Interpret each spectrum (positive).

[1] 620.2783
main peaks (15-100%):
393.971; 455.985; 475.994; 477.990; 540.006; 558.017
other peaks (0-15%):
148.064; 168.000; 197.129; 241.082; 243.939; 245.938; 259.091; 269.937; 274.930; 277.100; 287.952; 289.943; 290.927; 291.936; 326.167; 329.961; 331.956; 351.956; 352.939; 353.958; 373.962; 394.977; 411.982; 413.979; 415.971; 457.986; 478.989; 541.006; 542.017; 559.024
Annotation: Composition C25H42N5O13+; not identified further. A better scan would help confirm this. Much of the strong signal is not assigned to this ion. Observed at 1.5 min.

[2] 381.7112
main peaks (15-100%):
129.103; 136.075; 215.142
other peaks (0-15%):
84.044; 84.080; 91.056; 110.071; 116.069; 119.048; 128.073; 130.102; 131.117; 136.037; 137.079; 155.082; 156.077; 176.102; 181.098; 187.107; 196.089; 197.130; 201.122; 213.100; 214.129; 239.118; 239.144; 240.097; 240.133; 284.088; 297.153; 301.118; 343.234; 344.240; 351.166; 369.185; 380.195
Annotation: Low-mass fragments fit 129.103 C6H13N2O+, 84.080 C5H10N+, 84.044 C4H6NO+. Observed at 1.5 min.

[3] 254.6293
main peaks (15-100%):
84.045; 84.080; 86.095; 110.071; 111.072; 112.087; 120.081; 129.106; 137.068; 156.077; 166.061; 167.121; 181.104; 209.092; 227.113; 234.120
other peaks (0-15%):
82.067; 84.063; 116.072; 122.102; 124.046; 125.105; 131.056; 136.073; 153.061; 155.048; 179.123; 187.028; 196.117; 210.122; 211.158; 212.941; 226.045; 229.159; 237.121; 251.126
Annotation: Unassigned. Observed at 1.4 min.

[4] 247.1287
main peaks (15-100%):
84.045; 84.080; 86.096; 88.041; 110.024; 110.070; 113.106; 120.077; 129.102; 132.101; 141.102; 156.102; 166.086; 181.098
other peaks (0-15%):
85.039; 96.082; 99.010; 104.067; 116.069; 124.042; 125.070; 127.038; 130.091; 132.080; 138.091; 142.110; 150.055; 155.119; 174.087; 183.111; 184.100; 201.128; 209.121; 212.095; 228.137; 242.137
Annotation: Likely aspartylleucine, CC(C)CC(NC(=O)C(N)CC(=O)O)C(=O)O or a close isomer (C10H18N2O5, [M+H]+). Likely class: Carboxylic acids and derivatives. Confidence 0.79. Observed at 1.2 min.
Structure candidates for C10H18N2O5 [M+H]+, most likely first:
37% aspartylleucine, CC(C)CC(NC(=O)C(N)CC(=O)O)C(=O)O
4% Asp-Ile, CCC(C)C(NC(=O)C(N)CC(=O)O)C(=O)O
59% something else
Peaks:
84.045 = C4H6NO+ loss of C6H13NO4
84.080 = C5H10N+ loss of C5H9NO5
85.039 = C3H5N2O+ loss of C7H14O4
86.096 = C5H12N+ loss of C5H7NO5
110.024 = C5H4NO2+ loss of C5H15NO3
125.070 = C6H9N2O+ loss of C4H10O4
129.102 = C6H13N2O+ loss of C4H6O4
132.080 = C9H10N+ loss of CH9NO5
138.091 = C8H12NO+ loss of C2H7NO4
141.102 = C7H13N2O+ loss of C3H6O4
150.055 = C8H8NO2+ loss of C2H11NO3
155.119 = C8H15N2O+ loss of C2H4O4
156.102 = C8H14NO2+ loss of C2H5NO3
166.086 = C9H12NO2+ loss of CH7NO3
181.098 = C9H13N2O2+ loss of CH6O3

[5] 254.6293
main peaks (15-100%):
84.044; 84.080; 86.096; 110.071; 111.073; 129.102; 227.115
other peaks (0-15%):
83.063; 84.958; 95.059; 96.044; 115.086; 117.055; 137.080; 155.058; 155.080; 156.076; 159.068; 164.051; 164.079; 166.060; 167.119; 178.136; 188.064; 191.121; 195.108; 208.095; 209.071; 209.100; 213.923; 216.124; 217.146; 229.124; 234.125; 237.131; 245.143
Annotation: No confident match or formula. Observed at 1.4 min.

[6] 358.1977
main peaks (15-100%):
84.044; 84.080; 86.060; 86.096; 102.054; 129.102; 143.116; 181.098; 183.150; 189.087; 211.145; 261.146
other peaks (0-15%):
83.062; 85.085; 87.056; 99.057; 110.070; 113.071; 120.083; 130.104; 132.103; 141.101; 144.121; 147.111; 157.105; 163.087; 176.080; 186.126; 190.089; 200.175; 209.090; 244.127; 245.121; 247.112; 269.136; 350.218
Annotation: Tentative composition C16H28N3O6+. Confidence 0.63. Observed at 1.3 min.
Peaks:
84.044 = C4H6NO+
84.080 = C5H10N+
86.060 = C4H8NO+
86.096 = C5H12N+
87.056 = C3H7N2O+
110.070 = C5H8N3+
113.071 = C5H9N2O+
129.102 = C6H13N2O+
141.101 = C7H13N2O+
163.087 = C9H11N2O+ loss of C7H17NO5
183.150 = C10H19N2O+ loss of C6H9NO5
189.087 = C7H13N2O4+ loss of C9H15NO2
200.175 = C10H22N3O+ loss of C6H6O5
261.146 = C11H21N2O5+ loss of C5H7NO
269.136 = C12H19N3O4+•

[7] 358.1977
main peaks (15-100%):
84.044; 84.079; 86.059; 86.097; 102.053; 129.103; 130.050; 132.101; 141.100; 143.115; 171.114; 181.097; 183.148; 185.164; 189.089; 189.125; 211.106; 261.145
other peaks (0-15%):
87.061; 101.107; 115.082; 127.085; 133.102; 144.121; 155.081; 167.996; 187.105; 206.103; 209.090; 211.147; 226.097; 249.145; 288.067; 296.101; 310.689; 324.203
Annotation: Tentative composition C16H28N3O6+. A better scan would help confirm this. Confidence 0.84. Observed at 1.3 min.
Peaks:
84.044 = C4H6NO+
86.097 = C5H12N+
101.107 = C5H13N2+
129.103 = C6H13N2O+
130.050 = C5H8NO3+
155.081 = C7H11N2O2+
181.097 = C9H13N2O2+ loss of C7H15NO4
185.164 = C10H21N2O+ loss of C6H7NO5
189.089 = C10H11N3O+•
189.125 = C11H15N3+•
206.103 = C8H16NO5+ loss of C8H12N2O
211.106 = C10H15N2O3+ loss of C6H13NO3
226.097 = C13H12N3O+ loss of C3H16O5
249.145 = C10H21N2O5+ loss of C6H7NO
261.145 = C11H21N2O5+ loss of C5H7NO

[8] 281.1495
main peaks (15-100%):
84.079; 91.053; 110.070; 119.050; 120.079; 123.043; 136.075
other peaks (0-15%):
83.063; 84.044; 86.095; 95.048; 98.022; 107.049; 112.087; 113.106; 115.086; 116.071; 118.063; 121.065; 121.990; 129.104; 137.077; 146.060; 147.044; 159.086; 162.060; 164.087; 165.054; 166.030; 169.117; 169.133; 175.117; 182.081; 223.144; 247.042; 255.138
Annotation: Tentatively Tyrosyl-Valine, CC(C)C(NC(=O)C(N)Cc1ccc(O)cc1)C(=O)O or a related isomer (C14H20N2O4, [M+H]+). Likely class: Carboxylic acids and derivatives. Confidence 0.51. Observed at 1.3 min.
Structure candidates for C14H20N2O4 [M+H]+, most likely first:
51% Tyrosyl-Valine, CC(C)C(NC(=O)C(N)Cc1ccc(O)cc1)C(=O)O
4% Val-Tyr, CC(C)C(N)C(=O)NC(Cc1ccc(O)cc1)C(=O)O
45% something else
Peaks:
84.044 = C4H6NO+ loss of C10H15NO3
107.049 = C7H7O+ loss of C7H14N2O3
116.071 = C5H10NO2+ loss of C9H11NO2
119.050 = C8H7O+ loss of C6H14N2O3
123.043 = C7H7O2+ loss of C7H14N2O2
136.075 = C8H10NO+ loss of C6H11NO3
146.060 = C9H8NO+ loss of C5H13NO3
165.054 = C9H9O3+ loss of C5H12N2O
169.133 = C9H17N2O+ loss of C5H4O3
182.081 = C9H12NO3+ loss of C5H9NO

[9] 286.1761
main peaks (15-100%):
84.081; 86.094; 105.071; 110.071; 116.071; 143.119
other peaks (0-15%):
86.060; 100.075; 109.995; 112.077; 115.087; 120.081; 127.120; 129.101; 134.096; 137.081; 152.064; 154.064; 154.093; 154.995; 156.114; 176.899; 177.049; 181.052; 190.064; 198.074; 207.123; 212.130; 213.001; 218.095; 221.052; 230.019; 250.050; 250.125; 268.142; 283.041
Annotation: C13H24N3O4+; most likely C13H23N3O4 as [M+H]+. No structure assigned. Likely class: Carboxylic acids and derivatives. Confidence 0.80. Observed at 1.4 min.
Structure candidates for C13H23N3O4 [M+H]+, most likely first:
15% CC(C)CC(N)C(=O)NCC(=O)N1CCCC1C(=O)O
12% Gly-Leu-Pro, CC(C)CC(NC(=O)CN)C(=O)N1CCCC1C(=O)O
8% Gly-Ile-Pro, CCC(C)C(NC(=O)CN)C(=O)N1CCCC1C(=O)O
7% Val-Ala-Pro, CC(NC(=O)C(N)C(C)C)C(=O)N1CCCC1C(=O)O
6% Ala-Val-Pro, CC(N)C(=O)NC(C(=O)N1CCCC1C(=O)O)C(C)C
52% something else
Peaks:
84.081 = C5H10N+
86.060 = C4H8NO+
100.075 = C5H10NO+ loss of C8H14N2O3
105.071 = C8H9+ loss of C5H15N3O4
110.071 = C5H8N3+ loss of C8H16O4
115.087 = C5H11N2O+ loss of C8H13NO3
116.071 = C5H10NO2+ loss of C8H14N2O2
120.081 = C8H10N+ loss of C5H14N2O4
134.096 = C9H12N+ loss of C4H12N2O4
137.081 = C5H13O4+ loss of C8H11N3
143.119 = C7H15N2O+ loss of C6H9NO3
154.064 = C11H8N+ loss of C2H16N2O4

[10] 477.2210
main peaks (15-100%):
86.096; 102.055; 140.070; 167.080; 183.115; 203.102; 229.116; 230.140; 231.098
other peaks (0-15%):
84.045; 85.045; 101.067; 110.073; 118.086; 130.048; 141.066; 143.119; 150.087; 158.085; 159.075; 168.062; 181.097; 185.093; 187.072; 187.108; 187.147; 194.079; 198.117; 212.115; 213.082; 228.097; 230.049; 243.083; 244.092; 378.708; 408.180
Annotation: C19H33N4O10+; most likely C19H32N4O10 as [M+H]+. No structure assigned. A better scan would help confirm this. Confidence 0.87. Observed at 1.4 min.
Peaks:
84.045 = C4H6NO+
86.096 = C5H12N+
102.055 = C4H8NO2+
118.086 = C5H12NO2+
140.070 = C7H10NO2+
141.066 = C6H9N2O2+
150.087 = C4H12N3O3+
168.062 = C3H10N3O5+
181.097 = C9H13N2O2+
185.093 = C8H13N2O3+
187.072 = C7H11N2O4+
187.108 = C8H15N2O3+
203.102 = C8H15N2O4+
212.115 = C10H16N2O3+•
213.082 = C4H13N4O6+
228.097 = C9H14N3O4+
230.140 = C14H18N2O+•
231.098 = C9H15N2O5+
243.083 = C6H15N2O8+
244.092 = C9H14N3O5+

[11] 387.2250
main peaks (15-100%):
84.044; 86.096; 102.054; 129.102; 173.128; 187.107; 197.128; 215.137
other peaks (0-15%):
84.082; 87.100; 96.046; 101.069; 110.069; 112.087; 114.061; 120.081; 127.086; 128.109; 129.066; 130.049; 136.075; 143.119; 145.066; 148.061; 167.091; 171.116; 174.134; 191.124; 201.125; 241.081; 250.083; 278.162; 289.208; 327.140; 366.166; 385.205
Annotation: Tentative composition C17H31N4O6+. Confidence 0.67. Observed at 1.3 min.
Peaks:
84.044 = C4H6NO+
84.082 = C5H10N+
86.096 = C5H12N+
102.054 = C4H8NO2+
112.087 = C5H10N3+
120.081 = C8H10N+
129.066 = C5H9N2O2+
129.102 = C6H13N2O+
130.049 = C5H8NO3+
136.075 = C8H10NO+
143.119 = C7H15N2O+
148.061 = C5H10NO4+
167.091 = C6H15O5+
171.116 = C13H15+
173.128 = C8H17N2O2+
187.107 = C8H15N2O3+
197.128 = C10H17N2O2+ loss of C7H14N2O4
241.081 = C10H13N2O5+ loss of C7H18N2O

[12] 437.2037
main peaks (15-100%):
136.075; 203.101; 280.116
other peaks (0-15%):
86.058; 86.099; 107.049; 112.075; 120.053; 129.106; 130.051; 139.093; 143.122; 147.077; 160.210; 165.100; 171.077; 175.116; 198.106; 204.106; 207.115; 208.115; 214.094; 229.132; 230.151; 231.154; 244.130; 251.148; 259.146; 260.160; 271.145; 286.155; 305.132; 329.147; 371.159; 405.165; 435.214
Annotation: Tentative composition C20H29N4O7+. A better scan would help confirm this. Confidence 0.77. Observed at 1.4 min.
Peaks:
107.049 = C7H7O+
136.075 = C8H10NO+
147.077 = C5H11N2O3+
171.077 = C7H11N2O3+
203.101 = C8H15N2O4+
229.132 = C14H17N2O+
244.130 = C10H18N3O4+ loss of C10H11NO3
251.148 = C11H23O6+ loss of C9H6N4O
260.160 = C11H22N3O4+ loss of C9H7NO3
271.145 = C16H19N2O2+ loss of C4H10N2O5
280.116 = C12H16N4O4+•
286.155 = C16H20N3O2+ loss of C4H9NO5

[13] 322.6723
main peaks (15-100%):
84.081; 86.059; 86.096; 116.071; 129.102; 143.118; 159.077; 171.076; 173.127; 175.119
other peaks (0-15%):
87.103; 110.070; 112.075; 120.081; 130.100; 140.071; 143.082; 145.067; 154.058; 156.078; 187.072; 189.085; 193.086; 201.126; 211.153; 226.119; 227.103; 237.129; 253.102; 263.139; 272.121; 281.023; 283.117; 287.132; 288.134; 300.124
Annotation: Low-mass fragments fit 120.081 C8H10N+, 116.071 C5H10NO2+, 86.096 C5H12N+, 86.059 C4H8NO+, 84.081 C5H10N+. Commonly read as 86.096 (leucine or isoleucine immonium), 84.081 (lysine or pipecolate immonium), though other structures fit. Observed at 1.4 min.

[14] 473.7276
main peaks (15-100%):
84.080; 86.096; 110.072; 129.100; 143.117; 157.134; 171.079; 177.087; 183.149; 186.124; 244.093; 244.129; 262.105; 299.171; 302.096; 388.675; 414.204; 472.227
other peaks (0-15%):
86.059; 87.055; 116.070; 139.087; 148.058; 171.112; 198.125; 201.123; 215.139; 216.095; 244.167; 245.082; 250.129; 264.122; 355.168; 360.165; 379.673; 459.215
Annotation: Low-mass fragments fit 157.134 C8H17N2O+, 139.087 C7H11N2O+, 116.070 C5H10NO2+, 87.055 C3H7N2O+, 86.096 C5H12N+, 86.059 C4H8NO+, 84.080 C5H10N+. Commonly read as 86.096 (leucine or isoleucine immonium), 84.080 (lysine or pipecolate immonium), though other structures fit. Observed at 1.3 min.

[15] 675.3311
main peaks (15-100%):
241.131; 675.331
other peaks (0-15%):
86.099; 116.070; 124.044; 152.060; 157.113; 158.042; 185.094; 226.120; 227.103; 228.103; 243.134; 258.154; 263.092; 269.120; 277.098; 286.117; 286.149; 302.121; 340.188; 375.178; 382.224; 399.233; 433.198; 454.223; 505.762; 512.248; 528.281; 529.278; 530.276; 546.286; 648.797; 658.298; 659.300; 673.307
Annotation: Tentative composition C27H47N8O12+. Confidence 0.53. Observed at 1.3 min.
Structure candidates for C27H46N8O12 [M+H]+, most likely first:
10% CCC(C)C(NC(=O)C(N)CCC(=O)O)C(=O)NC(CCCNC(=N)N)C(=O)NC(CCC(=O)O)C(=O)NC(CCC(=O)O)C(=O)O (in silico)
90% something else
Peaks:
116.070 = C5H10NO2+
185.094 = C11H11N3+•
228.103 = C14H14NO2+
269.120 = C6H17N6O6+
382.224 = C20H32NO6+
530.276 = C18H40N7O11+ loss of C9H7NO
675.331 = C27H47N8O12+ precursor

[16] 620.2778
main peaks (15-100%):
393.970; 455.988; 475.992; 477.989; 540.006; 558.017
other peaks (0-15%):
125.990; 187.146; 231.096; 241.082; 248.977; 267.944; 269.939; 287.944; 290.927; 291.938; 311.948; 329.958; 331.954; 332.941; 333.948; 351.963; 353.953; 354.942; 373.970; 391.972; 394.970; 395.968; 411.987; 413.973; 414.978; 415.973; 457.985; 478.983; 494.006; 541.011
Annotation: Tentative composition C25H42N5O13+. A better scan would help confirm this. Much of the strong signal is not assigned to this ion. Observed at 1.5 min.

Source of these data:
Acquired on: maXis
Sample: run type: medium control; strain: Bacteroides fragilis CL07T12C05; medium: reinforced clostridial medium with bile salts; method: polar C18 reverse phase, positive ESI, maXis Q-ToF; time: 72 h anaerobic incubation; extract: methanol
Data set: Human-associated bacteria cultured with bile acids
